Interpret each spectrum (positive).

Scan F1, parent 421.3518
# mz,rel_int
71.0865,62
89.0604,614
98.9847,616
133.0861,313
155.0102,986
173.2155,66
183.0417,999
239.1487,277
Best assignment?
Ion formula C23H49O6+; adduct and structure open. This scan alone may not settle the call. Much of the strong signal is not assigned to this ion. Eluted at 5.6 min.

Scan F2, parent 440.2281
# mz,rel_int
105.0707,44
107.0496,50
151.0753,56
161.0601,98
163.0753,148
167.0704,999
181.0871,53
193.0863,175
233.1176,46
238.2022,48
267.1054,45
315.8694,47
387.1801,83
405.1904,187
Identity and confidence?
[M+NH4]+ of C22H30O8; best candidate, uncertain: 5,5'-Dimethoxysecoisolariciresinol, COc1cc(CC(CO)C(CO)Cc2cc(OC)c(O)c(OC)c2)cc(OC)c1O. Class: Dibenzylbutane lignans. Eluted at 1.7 min.
Peak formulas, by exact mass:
105.0707: C8H9+
107.0496: C7H7O+
151.0753: C9H11O2+
161.0601: C10H9O2+
163.0753: C10H11O2+
167.0704: C9H11O3+
181.0871: C10H13O3+
193.0863: C11H13O3+
233.1176: C14H17O3+
387.1801: C22H27O6+ (2 H2O + NH3 lost)
405.1904: C22H29O7+ (H2O + NH3 lost)
Chance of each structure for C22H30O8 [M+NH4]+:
0.51 5,5'-Dimethoxysecoisolariciresinol, COc1cc(CC(CO)C(CO)Cc2cc(OC)c(O)c(OC)c2)cc(OC)c1O
0.49 not listed

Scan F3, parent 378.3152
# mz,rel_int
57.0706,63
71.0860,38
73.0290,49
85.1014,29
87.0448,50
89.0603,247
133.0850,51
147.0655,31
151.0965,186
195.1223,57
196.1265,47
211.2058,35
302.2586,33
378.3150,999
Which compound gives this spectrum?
Low-mass fragments fit 89.0603 C4H9O2+, 87.0448 C4H7O2+, 85.1014 C6H13+, 73.0290 C3H5O2+, 71.0860 C5H11+, 57.0706 C4H9+. Possible markers: 89.0603 (polyethylene glycol unit). Eluted at 7.6 min.

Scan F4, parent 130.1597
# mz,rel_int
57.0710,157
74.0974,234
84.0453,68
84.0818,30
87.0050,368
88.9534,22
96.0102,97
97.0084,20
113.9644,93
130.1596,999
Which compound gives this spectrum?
Best ion formula, uncertain: C8H20N+. Eluted at 1.0 min.

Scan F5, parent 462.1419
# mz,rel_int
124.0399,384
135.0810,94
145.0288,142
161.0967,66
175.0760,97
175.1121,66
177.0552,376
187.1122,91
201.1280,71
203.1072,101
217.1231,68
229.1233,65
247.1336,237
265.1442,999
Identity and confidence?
Ion C22H24NO10+, likely [M+H]+ of C22H23NO10; structure open. Class: Cinnamic acids and derivatives. This scan alone may not settle the call. Eluted at 0.8 min.
Peak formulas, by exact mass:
124.0399: C6H6NO2+
135.0810: C9H11O+
145.0288: C9H5O2+
161.0967: C11H13O+
175.0760: C11H11O2+
175.1121: C12H15O+
177.0552: C10H9O3+
187.1122: C13H15O+
201.1280: C14H17O+
203.1072: C13H15O2+
217.1231: C14H17O2+
229.1233: C15H17O2+
247.1336: C15H19O3+
Chance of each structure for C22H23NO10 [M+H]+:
0.08 COc1cc(C=CC(=O)OCC2OC(OC(=O)c3cccnc3)C(O)C(O)C2O)ccc1O (in silico)
0.04 COc1cc(C=CC(=O)OCC2OC([n+]3cccc(C(=O)[O-])c3)C(O)C(O)C2O)ccc1O (in silico)
0.88 not listed

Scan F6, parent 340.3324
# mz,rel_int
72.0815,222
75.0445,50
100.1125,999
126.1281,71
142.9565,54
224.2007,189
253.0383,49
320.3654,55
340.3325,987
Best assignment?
Formula candidates: C20H42N3O+, score 0.83. The first would be C20H41N3O as [M+H]+. Assuming C20H42N3O+: peaks explained: 224.2007 C14H26NO+, 126.1281 C8H16N+, 100.1125 C6H14N+, 72.0815 C4H10N+. Eluted at 1.8 min.

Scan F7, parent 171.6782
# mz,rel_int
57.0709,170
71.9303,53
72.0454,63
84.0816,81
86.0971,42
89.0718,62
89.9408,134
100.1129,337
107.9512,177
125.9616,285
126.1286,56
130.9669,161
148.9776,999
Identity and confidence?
Unassigned. Eluted at 1.5 min.

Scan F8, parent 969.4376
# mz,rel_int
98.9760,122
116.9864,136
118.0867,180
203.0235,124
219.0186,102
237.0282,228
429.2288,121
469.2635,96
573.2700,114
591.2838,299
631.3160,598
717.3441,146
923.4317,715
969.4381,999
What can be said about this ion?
Neutral losses: CH2O2 to 923.4317. Low-mass fragments fit 118.0867 C5H12NO2+. Eluted at 2.5 min.

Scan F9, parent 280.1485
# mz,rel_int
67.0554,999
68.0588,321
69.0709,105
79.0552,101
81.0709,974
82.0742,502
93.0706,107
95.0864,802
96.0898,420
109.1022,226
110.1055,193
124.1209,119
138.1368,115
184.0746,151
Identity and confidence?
Low-mass fragments fit 109.1022 C8H13+, 95.0864 C7H11+, 93.0706 C7H9+, 81.0709 C6H9+, 79.0552 C6H7+. Eluted at 4.5 min.

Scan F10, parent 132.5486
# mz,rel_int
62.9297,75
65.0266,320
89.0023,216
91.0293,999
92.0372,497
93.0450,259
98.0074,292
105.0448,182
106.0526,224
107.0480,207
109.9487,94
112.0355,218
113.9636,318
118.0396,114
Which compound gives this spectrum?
Unknown. Eluted at 8.3 min.

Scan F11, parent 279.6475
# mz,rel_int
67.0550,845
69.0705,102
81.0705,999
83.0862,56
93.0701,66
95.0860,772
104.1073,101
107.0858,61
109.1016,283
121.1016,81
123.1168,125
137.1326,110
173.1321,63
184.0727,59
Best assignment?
Low-mass fragments fit 69.0705 C5H9+, 67.0550 C5H7+. Eluted at 4.5 min.

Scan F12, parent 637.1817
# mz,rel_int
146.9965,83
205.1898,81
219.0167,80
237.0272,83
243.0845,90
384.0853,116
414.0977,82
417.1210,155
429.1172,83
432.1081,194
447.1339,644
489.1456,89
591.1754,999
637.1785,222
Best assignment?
Neutral losses: CH2O2 to 591.1754. Eluted at 1.6 min.

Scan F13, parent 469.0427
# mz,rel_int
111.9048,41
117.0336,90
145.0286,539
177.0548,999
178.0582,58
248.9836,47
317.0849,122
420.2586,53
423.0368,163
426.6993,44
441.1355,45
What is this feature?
Neutral losses: CH2O2 to 423.0368. Formula candidates: C18H14N4NaO8S+, score 0.14; C19H22BrN2O5S+, score 0.14. Eluted at 1.2 min.

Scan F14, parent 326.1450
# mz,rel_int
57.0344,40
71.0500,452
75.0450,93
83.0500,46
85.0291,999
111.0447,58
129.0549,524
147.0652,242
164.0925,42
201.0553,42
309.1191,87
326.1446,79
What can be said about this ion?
Best ion formula, uncertain: C12H24NO9+. Eluted at 2.2 min.
Peak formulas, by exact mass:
57.0344: C3H5O+
71.0500: C4H7O+
75.0450: C3H7O2+
83.0500: C5H7O+
85.0291: C4H5O2+
111.0447: C6H7O2+
129.0549: C6H9O3+ (C6H15NO6 lost)
147.0652: C6H11O4+ (C6H13NO5 lost)
164.0925: C6H14NO4+ (C6H10O5 lost)
309.1191: C12H21O9+ (NH3 lost)
326.1446: precursor

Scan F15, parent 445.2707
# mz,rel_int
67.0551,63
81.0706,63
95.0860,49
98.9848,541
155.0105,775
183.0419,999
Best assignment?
Best ion formula, uncertain: C23H42O6P+. Another ion of the same compound would help confirm this. Eluted at 5.3 min.
Peak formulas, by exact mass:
67.0551: C5H7+
81.0706: C6H9+
95.0860: C7H11+
98.9848: H4O4P+
155.0105: C3H8O5P+
183.0419: C5H12O5P+

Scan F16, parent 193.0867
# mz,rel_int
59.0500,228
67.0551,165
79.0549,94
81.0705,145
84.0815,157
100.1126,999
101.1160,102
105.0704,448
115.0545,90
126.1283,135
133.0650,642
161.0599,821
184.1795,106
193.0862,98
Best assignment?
Neutral losses: CH4O to 161.0599, C2H4O2 to 133.0650. Low-mass fragments fit 126.1283 C8H16N+, 115.0545 C9H7+, 105.0704 C8H9+, 84.0815 C5H10N+, 81.0705 C6H9+, 79.0549 C6H7+, 67.0551 C5H7+, 59.0500 C3H7O+. Possible markers: 84.0815 (lysine or pipecolate immonium). Eluted at 1.1 min.

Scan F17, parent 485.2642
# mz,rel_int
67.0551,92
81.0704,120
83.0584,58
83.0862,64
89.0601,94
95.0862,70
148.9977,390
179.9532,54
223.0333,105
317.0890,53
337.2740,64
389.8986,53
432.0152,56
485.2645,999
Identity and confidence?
[M+Na]+ of C23H43O7P; a weak lead is CCCCCC=CCC=CCCCCCCCC(=O)OCC(O)COP(=O)(O)OCC or something close to it. Eluted at 5.2 min.
Peak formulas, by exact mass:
67.0551: C5H7+
81.0704: C6H9+
83.0862: C6H11+
89.0601: C4H9O2+
95.0862: C7H11+
148.9977: C2H7NaO4P+
337.2740: C21H37O3+ (C2H6NaO4P lost)
485.2645: precursor
Chance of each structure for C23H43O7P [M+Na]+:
0.64 CCCCCC=CCC=CCCCCCCCC(=O)OCC(O)COP(=O)(O)OCC
0.36 not listed

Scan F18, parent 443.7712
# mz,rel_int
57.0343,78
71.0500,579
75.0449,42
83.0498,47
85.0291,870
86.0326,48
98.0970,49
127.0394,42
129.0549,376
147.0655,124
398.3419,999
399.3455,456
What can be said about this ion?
Low-mass fragments fit 129.0549 C6H9O3+, 85.0291 C4H5O2+, 71.0500 C4H7O+, 57.0343 C3H5O+. Eluted at 2.2 min.

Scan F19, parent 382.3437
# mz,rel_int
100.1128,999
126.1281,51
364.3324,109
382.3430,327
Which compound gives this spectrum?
Ion C22H44N3O2+, likely [M+H]+ of C22H43N3O2; structure open. Eluted at 1.1 min.
Peak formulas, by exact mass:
100.1128: C6H14N+
126.1281: C8H16N+
364.3324: C22H42N3O+ (H2O lost)
382.3430: precursor

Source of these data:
Organism: Solanum tuberosum
Instrument: Orbitrap
Study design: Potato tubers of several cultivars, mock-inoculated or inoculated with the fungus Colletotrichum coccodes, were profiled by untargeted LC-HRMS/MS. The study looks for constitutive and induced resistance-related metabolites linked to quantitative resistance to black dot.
Extract: methanol with 1% acetic acid
Material: tuber skin (periderm)
Repository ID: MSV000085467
